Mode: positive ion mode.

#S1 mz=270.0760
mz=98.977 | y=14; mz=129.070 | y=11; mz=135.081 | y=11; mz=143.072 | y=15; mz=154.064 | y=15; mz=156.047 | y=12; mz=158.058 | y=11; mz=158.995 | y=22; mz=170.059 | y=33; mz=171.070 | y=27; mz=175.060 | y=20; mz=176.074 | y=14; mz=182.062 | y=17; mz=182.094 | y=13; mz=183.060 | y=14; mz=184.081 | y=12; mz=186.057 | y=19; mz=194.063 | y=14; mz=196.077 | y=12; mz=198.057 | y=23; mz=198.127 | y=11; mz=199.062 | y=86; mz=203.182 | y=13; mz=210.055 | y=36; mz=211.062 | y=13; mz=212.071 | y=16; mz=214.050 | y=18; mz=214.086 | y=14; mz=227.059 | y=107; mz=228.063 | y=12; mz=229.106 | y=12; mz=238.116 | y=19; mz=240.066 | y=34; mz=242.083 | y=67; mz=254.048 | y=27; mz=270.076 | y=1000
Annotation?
Losses from the precursor: CH2O to 240.066, C2H4O2 to 210.055. Best ion formula, uncertain: C15H12NO4+. This scan alone may not settle the call. RT 2.4 min.

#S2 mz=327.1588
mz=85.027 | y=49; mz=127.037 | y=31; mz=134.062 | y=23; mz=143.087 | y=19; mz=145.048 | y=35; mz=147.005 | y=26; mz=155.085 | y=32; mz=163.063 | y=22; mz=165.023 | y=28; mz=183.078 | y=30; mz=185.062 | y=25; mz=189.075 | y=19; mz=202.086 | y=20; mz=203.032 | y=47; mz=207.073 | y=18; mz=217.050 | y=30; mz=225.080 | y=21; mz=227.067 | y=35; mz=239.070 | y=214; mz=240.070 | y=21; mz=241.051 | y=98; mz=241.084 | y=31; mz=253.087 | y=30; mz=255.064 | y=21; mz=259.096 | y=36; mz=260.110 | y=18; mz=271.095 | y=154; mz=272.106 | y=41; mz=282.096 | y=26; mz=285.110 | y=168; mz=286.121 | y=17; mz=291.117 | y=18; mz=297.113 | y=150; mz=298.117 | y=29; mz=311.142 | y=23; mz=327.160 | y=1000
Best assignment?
Losses from the precursor: C4H8 to 271.095, C5H8 to 259.096. The ion is C20H23O4+. This scan alone may not settle the call. RT 2.4 min.

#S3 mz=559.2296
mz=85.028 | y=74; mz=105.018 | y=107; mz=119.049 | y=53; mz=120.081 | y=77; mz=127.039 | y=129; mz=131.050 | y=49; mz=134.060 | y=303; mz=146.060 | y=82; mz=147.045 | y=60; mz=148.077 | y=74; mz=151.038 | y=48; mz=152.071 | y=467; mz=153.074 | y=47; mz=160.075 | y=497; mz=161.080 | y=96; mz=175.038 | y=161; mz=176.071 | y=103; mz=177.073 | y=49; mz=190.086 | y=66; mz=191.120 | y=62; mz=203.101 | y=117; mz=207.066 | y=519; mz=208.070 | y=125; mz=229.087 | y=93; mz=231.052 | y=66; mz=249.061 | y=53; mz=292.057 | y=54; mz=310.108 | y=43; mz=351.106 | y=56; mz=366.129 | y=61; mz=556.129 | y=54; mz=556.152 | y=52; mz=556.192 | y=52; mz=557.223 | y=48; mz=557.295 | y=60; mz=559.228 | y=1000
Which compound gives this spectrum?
Ion C28H35N2O10+, likely [M+H]+ of C28H34N2O10; structure open. This scan alone may not settle the call. Estimated probability 0.75. RT 2.4 min.
Ranked candidates for C28H34N2O10 [M+H]+: CNCCc1c[nH]c2ccc(OC3OC(COC(=O)C=Cc4cc(OC)c(O)c(OC)c4)C(O)C(O)C3O)cc12 (in silico) 12%; other 88%

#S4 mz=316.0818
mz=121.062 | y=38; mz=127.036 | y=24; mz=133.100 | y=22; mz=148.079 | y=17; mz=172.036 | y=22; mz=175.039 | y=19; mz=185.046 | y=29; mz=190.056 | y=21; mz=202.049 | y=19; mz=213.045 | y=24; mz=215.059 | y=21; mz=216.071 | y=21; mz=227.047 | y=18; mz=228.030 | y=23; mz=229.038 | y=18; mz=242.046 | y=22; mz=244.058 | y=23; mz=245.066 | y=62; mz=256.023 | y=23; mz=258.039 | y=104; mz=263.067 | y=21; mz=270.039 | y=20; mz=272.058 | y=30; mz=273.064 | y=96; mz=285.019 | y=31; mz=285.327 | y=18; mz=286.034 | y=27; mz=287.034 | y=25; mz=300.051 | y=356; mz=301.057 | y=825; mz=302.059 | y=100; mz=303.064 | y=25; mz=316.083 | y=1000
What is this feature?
Ion C16H14NO6+, likely [M+H]+ of C16H13NO6; structure open. Estimated probability 0.79. RT 2.4 min.

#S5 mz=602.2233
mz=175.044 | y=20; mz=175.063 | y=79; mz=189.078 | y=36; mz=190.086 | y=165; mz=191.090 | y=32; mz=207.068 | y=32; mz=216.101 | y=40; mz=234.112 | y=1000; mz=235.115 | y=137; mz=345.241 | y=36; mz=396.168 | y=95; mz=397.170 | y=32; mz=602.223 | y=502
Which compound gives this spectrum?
Best ion formula, uncertain: C30H36NO12+. Estimated probability 0.65. RT 2.4 min.

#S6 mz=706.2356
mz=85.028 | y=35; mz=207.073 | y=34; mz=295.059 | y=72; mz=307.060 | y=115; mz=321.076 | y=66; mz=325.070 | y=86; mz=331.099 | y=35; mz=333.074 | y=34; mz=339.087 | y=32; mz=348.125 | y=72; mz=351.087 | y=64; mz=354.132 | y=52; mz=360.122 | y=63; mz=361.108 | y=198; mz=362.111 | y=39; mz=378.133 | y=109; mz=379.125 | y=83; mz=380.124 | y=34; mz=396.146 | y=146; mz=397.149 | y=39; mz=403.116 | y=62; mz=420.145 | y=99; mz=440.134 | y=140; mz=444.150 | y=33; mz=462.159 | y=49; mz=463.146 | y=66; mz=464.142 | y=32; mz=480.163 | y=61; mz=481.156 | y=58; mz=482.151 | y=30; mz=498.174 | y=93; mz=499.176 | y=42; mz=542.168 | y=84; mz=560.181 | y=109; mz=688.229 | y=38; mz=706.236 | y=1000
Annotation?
Low-mass fragments fit 85.028 C4H5O2+. Tentative formulas, best first: C33H40NO16+, score 0.81. RT 2.4 min.

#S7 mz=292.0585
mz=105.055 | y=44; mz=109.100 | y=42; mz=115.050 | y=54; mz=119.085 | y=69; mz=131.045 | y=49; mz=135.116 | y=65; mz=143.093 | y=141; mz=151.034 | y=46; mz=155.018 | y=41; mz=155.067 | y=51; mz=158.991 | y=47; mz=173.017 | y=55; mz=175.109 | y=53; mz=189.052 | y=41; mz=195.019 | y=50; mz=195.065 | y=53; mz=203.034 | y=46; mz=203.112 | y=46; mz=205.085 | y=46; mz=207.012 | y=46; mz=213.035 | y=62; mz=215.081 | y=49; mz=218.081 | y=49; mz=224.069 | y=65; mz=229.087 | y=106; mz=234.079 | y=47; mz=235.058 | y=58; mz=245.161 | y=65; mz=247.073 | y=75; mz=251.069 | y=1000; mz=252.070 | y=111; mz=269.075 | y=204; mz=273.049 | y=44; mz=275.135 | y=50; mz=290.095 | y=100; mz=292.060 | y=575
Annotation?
Low-mass fragments fit 115.050 C4H7N2O2+. RT 2.5 min.

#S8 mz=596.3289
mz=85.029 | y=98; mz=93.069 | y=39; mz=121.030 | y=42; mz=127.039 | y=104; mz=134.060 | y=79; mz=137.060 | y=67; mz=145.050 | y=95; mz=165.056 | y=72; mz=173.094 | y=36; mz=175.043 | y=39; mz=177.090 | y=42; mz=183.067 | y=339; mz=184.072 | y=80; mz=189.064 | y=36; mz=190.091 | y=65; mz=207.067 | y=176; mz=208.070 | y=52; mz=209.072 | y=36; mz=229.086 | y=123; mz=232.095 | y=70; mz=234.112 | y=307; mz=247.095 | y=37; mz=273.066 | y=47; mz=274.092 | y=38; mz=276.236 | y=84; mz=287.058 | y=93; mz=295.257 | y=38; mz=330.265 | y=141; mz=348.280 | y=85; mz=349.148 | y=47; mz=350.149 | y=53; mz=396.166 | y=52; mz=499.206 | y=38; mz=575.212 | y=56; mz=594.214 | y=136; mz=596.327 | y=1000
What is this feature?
Best ion formula, uncertain: C27H50NO13+. This scan alone may not settle the call. Estimated probability 0.77. RT 2.5 min.

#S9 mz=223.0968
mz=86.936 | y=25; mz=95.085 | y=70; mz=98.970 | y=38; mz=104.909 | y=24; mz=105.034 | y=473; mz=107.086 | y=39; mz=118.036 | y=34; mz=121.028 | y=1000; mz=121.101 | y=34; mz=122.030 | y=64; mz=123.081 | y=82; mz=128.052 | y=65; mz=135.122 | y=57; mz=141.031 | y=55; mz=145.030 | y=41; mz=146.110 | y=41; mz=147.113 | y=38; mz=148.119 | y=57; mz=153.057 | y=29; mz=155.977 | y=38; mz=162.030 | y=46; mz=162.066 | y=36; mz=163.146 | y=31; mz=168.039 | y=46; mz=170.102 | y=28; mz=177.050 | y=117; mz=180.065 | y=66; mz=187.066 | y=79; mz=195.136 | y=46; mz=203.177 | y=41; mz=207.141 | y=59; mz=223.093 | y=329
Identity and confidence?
Ion C12H15O4+, likely [M+H]+ of C12H14O4; structure open. Estimated probability 0.76. RT 2.5 min.

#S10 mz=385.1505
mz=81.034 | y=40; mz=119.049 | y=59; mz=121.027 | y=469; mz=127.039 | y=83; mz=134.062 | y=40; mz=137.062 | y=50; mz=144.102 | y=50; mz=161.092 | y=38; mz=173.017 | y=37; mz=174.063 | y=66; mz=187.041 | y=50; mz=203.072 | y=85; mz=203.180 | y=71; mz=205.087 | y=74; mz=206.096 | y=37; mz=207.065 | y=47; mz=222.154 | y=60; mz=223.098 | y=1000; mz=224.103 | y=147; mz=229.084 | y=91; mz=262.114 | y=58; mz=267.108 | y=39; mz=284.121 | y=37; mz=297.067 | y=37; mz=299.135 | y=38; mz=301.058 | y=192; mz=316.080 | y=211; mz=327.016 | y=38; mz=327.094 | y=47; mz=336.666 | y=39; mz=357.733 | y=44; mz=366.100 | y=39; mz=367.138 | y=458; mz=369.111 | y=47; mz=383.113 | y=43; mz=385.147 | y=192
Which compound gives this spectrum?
Losses from the precursor: H2O to 367.138, C6H10O5 to 223.098. The ion is C18H25O9+. This scan alone may not settle the call. RT 2.5 min.

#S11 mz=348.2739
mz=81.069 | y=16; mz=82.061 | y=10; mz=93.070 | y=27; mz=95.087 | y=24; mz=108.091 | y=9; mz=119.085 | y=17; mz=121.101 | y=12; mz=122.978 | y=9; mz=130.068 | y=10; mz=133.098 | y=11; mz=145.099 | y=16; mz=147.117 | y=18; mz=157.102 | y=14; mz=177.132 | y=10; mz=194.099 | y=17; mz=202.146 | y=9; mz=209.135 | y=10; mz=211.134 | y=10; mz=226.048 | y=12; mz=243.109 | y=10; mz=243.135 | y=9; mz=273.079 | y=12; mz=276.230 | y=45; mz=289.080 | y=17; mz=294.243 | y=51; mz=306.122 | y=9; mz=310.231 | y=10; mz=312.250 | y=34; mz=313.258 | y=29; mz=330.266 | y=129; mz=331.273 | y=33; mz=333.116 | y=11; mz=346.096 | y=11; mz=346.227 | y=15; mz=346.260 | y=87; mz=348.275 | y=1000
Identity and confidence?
Losses from the precursor: 3 H2O to 294.243. Best ion formula, uncertain: C18H38NO5+. This scan alone may not settle the call. RT 2.5 min.

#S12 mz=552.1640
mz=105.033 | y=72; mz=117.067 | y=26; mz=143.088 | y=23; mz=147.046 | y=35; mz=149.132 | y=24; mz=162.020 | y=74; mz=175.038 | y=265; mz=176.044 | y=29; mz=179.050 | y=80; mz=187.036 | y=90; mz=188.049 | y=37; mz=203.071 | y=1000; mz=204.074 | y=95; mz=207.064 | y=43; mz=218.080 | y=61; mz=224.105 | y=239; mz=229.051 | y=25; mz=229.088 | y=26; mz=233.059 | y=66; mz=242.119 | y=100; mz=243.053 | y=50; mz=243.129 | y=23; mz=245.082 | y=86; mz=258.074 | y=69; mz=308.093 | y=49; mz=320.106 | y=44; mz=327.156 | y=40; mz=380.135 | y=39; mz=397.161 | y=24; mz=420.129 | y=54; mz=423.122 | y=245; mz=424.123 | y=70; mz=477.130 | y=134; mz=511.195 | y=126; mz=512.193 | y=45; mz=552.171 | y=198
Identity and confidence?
Losses from the precursor: C2H5NO2 to 477.130, C5H7NO3 to 423.122. Best ion formula, uncertain: C24H30N3O10S+. Estimated probability 0.72. RT 2.5 min.
Ranked candidates for C24H29N3O10S [M+H]+: CC1(C)Oc2ccc3ccc(=O)oc3c2C(SCC(NC(=O)CCC(N)C(=O)O)C(=O)NCC(=O)O)C1O (in silico) 12%; other 88%

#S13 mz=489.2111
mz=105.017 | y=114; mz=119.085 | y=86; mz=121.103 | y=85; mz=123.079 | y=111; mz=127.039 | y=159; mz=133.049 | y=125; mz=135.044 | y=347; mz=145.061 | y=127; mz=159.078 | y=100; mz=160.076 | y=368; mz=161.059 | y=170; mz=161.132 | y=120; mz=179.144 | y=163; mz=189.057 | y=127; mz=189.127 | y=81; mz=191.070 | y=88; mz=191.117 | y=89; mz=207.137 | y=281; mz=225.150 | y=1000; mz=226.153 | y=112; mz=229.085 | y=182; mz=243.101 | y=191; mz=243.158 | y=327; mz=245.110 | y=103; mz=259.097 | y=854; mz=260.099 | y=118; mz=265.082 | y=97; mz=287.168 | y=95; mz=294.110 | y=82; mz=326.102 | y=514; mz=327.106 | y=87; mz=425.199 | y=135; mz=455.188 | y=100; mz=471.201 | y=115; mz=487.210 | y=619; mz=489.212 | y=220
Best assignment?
Losses from the precursor: H2O to 471.201. Low-mass fragments fit 161.132 C12H17+, 119.085 C9H11+. RT 2.5 min.

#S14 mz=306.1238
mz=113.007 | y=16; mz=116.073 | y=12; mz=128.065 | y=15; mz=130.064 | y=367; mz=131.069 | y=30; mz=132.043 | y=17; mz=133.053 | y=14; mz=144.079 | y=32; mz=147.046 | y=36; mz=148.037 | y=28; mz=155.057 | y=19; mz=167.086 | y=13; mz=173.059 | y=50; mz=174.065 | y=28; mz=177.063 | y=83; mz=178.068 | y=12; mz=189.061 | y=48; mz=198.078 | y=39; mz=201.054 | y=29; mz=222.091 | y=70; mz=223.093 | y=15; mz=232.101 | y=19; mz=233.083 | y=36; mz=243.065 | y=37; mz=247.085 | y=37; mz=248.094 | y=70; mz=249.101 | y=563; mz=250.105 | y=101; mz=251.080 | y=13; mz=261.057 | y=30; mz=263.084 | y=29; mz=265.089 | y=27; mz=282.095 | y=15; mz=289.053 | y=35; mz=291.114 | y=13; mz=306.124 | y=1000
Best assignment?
Ion C18H16N3O2+, likely [M+H]+ of C18H15N3O2; structure open. Estimated probability 0.84. RT 2.6 min.

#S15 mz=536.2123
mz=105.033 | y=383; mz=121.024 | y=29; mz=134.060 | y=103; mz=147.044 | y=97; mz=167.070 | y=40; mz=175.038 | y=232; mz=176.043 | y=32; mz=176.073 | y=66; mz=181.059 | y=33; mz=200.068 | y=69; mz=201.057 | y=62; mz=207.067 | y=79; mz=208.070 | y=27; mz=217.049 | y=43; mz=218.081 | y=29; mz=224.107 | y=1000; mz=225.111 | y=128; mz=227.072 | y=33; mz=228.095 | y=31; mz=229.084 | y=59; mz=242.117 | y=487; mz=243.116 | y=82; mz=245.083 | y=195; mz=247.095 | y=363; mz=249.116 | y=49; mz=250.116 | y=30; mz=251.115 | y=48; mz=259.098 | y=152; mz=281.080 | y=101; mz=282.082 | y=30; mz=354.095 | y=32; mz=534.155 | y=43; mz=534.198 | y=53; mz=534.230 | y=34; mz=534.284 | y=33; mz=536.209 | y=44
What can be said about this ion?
Tentative formulas, best first: C26H34NO11+, score 0.82. RT 2.6 min.

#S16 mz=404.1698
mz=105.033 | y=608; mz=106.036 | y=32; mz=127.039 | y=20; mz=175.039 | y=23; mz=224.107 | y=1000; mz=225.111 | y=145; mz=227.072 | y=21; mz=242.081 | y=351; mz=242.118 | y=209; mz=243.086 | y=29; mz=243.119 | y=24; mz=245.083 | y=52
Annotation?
Losses from the precursor: C6H10O5 to 242.118, C6H12O6 to 224.107. [M+H]+ of C21H25NO7; a weak lead is O=C(NCC(OC1OC(CO)C(O)C(O)C1O)c1ccccc1)c1ccccc1 or something close to it. Estimated probability 0.69. RT 2.6 min.
Ranked candidates for C21H25NO7 [M+H]+: O=C(NCC(OC1OC(CO)C(O)C(O)C1O)c1ccccc1)c1ccccc1 69%; other 31%

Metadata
Organism or sample type: Citrus sinensis
MS platform: maXis 4G
Study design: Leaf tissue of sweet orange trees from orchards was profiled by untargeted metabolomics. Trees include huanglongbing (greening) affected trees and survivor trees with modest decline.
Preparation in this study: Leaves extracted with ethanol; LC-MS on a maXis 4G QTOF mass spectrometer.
Extract: ethanol
Method: maXis 4G LC-MS
Material: leaf
Data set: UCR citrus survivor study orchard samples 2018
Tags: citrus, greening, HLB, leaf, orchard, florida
